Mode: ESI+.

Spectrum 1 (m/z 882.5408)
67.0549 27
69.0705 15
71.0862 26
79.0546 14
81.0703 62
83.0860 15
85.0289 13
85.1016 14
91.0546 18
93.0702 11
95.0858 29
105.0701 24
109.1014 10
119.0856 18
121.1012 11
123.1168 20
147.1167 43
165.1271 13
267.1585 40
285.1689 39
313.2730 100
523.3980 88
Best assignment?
Peaks explained: 523.3980 C31H55O6+, 313.2730 C19H37O3+, 147.1167 C11H15+, 81.0703 C6H9+. Likely formula C43H76O17 ([M+NH4]+, ion C43H80NO17+). Collision energy 27.5.

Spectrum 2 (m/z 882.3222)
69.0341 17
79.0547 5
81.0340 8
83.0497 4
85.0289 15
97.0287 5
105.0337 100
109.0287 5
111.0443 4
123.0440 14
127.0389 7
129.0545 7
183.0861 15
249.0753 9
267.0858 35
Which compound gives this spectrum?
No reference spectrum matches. No formula scored well. By mass alone: 129.0545 C6H9O3+, 127.0389 C6H7O3+, 123.0440 C7H7O2+, 109.0287 C6H5O2+, 97.0287 C5H5O2+, 85.0289 C4H5O2+, 81.0340 C5H5O+, 69.0341 C4H5O+. Collision energy 27.5.

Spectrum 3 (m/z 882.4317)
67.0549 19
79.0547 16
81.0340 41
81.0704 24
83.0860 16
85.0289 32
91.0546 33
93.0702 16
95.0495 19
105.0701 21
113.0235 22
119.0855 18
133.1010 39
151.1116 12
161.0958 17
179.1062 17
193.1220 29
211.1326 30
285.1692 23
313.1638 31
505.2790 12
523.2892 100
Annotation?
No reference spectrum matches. No formula scored well. By mass alone: 133.1010 C10H13+, 113.0235 C5H5O3+, 105.0701 C8H9+, 91.0546 C7H7+, 85.0289 C4H5O2+, 81.0704 C6H9+, 81.0340 C5H5O+, 67.0549 C5H7+. Commonly read as 91.0546 (benzyl or tropylium), though other structures fit. Collision energy 27.5.

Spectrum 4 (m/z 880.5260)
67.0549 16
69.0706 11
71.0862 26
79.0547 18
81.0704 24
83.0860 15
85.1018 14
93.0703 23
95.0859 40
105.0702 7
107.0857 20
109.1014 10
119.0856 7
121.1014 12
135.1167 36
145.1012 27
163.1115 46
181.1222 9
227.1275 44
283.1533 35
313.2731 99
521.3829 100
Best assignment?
Fragments: 521.3829 C31H53O6+, 313.2731 C19H37O3+, 163.1115 C11H15O+. Likely formula C43H74O17 ([M+NH4]+, ion C43H78NO17+). Collision energy 27.5.

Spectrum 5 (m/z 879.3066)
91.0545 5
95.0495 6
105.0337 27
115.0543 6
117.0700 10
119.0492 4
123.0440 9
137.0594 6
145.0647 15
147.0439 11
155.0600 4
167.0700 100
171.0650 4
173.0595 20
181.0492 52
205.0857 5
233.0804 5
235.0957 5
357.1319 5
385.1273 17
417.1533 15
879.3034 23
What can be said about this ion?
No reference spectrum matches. No formula scored well. By mass alone: 123.0440 C7H7O2+, 117.0700 C9H9+, 115.0543 C9H7+, 95.0495 C6H7O+. Collision energy 27.5.

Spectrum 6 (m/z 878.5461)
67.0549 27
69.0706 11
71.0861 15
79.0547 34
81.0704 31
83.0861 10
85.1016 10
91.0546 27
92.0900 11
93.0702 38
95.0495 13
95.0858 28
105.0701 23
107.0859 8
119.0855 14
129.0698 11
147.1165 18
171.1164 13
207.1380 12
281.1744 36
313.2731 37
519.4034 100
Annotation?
Likely formula C44H76O16 ([M+NH4]+, ion C44H80NO16+). Collision energy 27.5.

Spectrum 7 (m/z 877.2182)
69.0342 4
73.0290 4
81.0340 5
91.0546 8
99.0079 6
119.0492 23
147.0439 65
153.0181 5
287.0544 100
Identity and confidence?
Best ion formula, uncertain: C43H41O20+. Collision energy 27.5.

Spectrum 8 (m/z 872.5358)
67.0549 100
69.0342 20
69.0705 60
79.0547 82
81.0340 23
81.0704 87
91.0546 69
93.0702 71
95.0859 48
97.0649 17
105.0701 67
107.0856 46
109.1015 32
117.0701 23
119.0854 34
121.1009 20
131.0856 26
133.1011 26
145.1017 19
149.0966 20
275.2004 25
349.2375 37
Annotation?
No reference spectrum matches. No formula scored well. By mass alone: 105.0701 C8H9+, 95.0859 C7H11+, 93.0702 C7H9+, 91.0546 C7H7+, 81.0704 C6H9+, 79.0547 C6H7+, 69.0705 C5H9+, 67.0549 C5H7+. Commonly read as 91.0546 (benzyl or tropylium), though other structures fit. Collision energy 27.5.

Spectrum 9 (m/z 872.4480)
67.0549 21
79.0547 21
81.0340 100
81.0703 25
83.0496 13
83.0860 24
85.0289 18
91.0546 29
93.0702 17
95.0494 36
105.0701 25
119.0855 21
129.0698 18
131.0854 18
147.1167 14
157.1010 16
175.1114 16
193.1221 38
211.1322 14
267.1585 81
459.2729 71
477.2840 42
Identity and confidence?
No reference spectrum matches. No formula scored well. By mass alone: 105.0701 C8H9+, 95.0494 C6H7O+, 91.0546 C7H7+, 83.0860 C6H11+, 81.0703 C6H9+, 81.0340 C5H5O+, 79.0547 C6H7+, 67.0549 C5H7+. Commonly read as 91.0546 (benzyl or tropylium), though other structures fit. Collision energy 27.5.

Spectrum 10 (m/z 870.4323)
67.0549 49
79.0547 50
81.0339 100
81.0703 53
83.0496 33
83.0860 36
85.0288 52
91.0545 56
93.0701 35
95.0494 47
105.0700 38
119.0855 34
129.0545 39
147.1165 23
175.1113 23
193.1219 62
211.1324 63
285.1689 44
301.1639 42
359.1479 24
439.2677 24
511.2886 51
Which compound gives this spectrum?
Best ion formula, uncertain: C39H68NO20+. Collision energy 27.5.

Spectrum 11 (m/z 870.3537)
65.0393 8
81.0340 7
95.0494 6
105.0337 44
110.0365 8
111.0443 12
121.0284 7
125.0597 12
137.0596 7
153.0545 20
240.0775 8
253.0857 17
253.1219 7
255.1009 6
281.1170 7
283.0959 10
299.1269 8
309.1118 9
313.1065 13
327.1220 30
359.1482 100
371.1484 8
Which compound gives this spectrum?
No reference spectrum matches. No formula scored well. By mass alone: 153.0545 C8H9O3+, 125.0597 C7H9O2+, 111.0443 C6H7O2+, 95.0494 C6H7O+, 81.0340 C5H5O+, 65.0393 C5H5+. Collision energy 27.5.

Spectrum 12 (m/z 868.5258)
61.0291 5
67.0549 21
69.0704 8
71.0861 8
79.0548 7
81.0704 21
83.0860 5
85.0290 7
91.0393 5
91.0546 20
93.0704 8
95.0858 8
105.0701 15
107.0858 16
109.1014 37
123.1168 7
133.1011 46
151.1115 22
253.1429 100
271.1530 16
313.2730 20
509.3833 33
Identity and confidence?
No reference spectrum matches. No formula scored well. By mass alone: 133.1011 C10H13+, 109.1014 C8H13+, 107.0858 C8H11+, 105.0701 C8H9+, 95.0858 C7H11+, 91.0546 C7H7+, 81.0704 C6H9+, 67.0549 C5H7+. Commonly read as 91.0546 (benzyl or tropylium), though other structures fit. Collision energy 27.5.

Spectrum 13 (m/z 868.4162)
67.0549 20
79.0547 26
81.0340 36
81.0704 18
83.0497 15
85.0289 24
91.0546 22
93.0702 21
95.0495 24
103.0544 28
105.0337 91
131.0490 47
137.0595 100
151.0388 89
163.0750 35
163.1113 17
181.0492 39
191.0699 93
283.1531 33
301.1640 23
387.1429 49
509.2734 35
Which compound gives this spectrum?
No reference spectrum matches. No formula scored well. By mass alone: 103.0544 C8H7+, 95.0495 C6H7O+, 93.0702 C7H9+, 91.0546 C7H7+, 85.0289 C4H5O2+, 81.0340 C5H5O+, 79.0547 C6H7+, 67.0549 C5H7+. Commonly read as 91.0546 (benzyl or tropylium), though other structures fit. Collision energy 27.5.

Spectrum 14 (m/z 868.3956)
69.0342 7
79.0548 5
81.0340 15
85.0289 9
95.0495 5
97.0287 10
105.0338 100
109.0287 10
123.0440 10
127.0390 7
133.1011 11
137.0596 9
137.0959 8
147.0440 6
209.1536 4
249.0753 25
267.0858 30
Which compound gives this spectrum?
Likely formula C42H58O18 ([M+NH4]+, ion C42H62NO18+). Collision energy 27.5.

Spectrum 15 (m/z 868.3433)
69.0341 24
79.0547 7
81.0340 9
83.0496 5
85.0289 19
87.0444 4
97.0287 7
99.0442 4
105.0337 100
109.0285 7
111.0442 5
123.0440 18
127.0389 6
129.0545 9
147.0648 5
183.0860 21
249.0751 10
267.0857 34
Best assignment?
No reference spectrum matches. No formula scored well. By mass alone: 129.0545 C6H9O3+, 123.0440 C7H7O2+, 109.0285 C6H5O2+, 97.0287 C5H5O2+, 85.0289 C4H5O2+, 81.0340 C5H5O+, 79.0547 C6H7+, 69.0341 C4H5O+. Collision energy 27.5.

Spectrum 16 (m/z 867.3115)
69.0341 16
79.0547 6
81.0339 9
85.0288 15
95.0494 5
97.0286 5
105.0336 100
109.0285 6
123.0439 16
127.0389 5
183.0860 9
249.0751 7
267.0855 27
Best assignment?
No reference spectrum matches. No formula scored well. By mass alone: 127.0389 C6H7O3+, 123.0439 C7H7O2+, 109.0285 C6H5O2+, 95.0494 C6H7O+, 85.0288 C4H5O2+, 81.0339 C5H5O+, 79.0547 C6H7+, 69.0341 C4H5O+. Collision energy 27.5.

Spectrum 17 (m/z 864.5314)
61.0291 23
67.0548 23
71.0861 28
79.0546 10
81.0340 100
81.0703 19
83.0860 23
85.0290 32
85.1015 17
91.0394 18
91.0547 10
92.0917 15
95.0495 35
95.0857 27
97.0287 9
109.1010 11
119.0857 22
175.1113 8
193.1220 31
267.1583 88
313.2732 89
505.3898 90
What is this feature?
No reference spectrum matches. No formula scored well. By mass alone: 95.0857 C7H11+, 95.0495 C6H7O+, 85.0290 C4H5O2+, 83.0860 C6H11+, 81.0340 C5H5O+, 71.0861 C5H11+, 67.0548 C5H7+, 61.0291 C2H5O2+. Collision energy 27.5.

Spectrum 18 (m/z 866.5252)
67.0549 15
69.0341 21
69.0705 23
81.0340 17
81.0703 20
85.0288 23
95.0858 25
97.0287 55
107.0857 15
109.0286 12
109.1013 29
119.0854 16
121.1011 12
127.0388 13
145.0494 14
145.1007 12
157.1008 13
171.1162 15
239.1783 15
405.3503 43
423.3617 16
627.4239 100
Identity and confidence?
Best ion formula, uncertain: C46H76NO14+. Collision energy 27.5.

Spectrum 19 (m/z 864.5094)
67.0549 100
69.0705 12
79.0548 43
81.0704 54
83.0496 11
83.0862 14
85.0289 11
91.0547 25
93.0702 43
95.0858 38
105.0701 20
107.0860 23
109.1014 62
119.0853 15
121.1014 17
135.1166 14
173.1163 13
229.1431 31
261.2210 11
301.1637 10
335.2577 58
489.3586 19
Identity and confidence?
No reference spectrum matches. No formula scored well. By mass alone: 109.1014 C8H13+, 107.0860 C8H11+, 95.0858 C7H11+, 93.0702 C7H9+, 91.0547 C7H7+, 81.0704 C6H9+, 79.0548 C6H7+, 67.0549 C5H7+. Commonly read as 91.0547 (benzyl or tropylium), though other structures fit. Collision energy 27.5.

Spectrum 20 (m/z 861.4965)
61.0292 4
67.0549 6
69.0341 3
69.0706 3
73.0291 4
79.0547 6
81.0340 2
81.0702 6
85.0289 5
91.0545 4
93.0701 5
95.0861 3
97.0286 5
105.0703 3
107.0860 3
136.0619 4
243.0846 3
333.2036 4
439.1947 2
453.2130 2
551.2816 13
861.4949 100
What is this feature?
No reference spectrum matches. No formula scored well. By mass alone: 136.0619 C5H6N5+, 97.0286 C5H5O2+, 93.0701 C7H9+, 91.0545 C7H7+, 85.0289 C4H5O2+, 81.0702 C6H9+, 79.0547 C6H7+, 67.0549 C5H7+. Commonly read as 136.0619 (protonated adenine), 91.0545 (benzyl or tropylium), though other structures fit. Collision energy 27.5.

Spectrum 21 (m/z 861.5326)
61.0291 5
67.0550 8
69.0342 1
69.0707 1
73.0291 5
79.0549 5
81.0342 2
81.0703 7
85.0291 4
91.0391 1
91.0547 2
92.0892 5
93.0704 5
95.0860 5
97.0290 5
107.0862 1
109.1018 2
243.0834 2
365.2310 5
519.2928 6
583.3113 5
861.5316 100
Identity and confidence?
Likely formula C46H78O13 ([M+Na]+, ion C46H78NaO13+). Collision energy 27.5.

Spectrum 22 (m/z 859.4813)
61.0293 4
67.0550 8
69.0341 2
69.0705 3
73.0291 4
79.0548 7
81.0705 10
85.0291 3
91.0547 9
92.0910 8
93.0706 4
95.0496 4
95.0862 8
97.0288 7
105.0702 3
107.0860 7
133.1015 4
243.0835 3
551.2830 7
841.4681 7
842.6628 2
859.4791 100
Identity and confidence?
Main product ions: 91.0547 C7H7+, 81.0705 C6H9+, 67.0550 C5H7+. Best ion formula, uncertain: C45H72NaO14+. Collision energy 27.5.

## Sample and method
Study organism: Prunus persica
MS platform: Q Exactive
Dataset: Reference metabolome of Prunus persica, several tissues, redundant spectra removed
